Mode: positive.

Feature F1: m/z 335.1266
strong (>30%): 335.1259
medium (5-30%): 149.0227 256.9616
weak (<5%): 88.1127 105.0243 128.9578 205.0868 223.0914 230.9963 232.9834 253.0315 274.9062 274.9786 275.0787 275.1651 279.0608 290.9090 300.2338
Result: Tentative composition C19H20NaO4+. This ion alone may not settle the call. Retention 9.7 min.

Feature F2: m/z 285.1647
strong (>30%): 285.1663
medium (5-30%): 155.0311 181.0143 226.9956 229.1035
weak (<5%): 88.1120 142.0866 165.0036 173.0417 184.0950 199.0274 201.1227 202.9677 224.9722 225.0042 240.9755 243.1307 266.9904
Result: Fragments with one fitting formula: 142.0866 C7H12NO2+, 88.1120 C5H14N+. Retention 12.3 min.

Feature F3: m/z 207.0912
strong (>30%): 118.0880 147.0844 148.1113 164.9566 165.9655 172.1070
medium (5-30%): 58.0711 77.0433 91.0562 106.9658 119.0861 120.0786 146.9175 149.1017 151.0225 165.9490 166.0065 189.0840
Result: Unassigned. Retention 1.7 min.

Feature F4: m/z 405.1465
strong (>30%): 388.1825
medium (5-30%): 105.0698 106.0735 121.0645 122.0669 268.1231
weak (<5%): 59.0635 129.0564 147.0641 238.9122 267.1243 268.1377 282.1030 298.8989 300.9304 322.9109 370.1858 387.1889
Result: Fragments with one fitting formula: 121.0645 C8H9O+, 105.0698 C8H9+. Retention 0.8 min.

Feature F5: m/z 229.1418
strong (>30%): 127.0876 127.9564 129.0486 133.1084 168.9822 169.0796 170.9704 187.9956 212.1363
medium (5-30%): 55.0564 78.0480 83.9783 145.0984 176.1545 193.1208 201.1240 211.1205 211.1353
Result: Losses from the precursor: 2 H2O to 193.1208. Retention 9.5 min.

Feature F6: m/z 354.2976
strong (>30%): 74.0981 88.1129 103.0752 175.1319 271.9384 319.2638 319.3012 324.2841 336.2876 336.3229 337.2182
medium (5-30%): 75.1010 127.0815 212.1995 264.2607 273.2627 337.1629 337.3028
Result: Fragments with one fitting formula: 103.0752 C5H11O2+. Retention 2.7 min.

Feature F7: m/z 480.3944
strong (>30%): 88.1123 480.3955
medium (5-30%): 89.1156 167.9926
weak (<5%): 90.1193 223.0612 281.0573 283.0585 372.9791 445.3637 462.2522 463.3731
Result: Tentative composition C29H52NO4+. The selected precursor is its M+2 isotope peak. Retention 9.7 min.

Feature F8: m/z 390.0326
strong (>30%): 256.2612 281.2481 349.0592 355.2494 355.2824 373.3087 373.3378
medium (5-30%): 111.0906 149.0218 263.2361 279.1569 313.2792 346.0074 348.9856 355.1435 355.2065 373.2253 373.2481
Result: Unknown. Retention 5.1 min.

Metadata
Source: Mus musculus
Sample: material: lipid standards; run type: standard; strain: C57BL/6
Title: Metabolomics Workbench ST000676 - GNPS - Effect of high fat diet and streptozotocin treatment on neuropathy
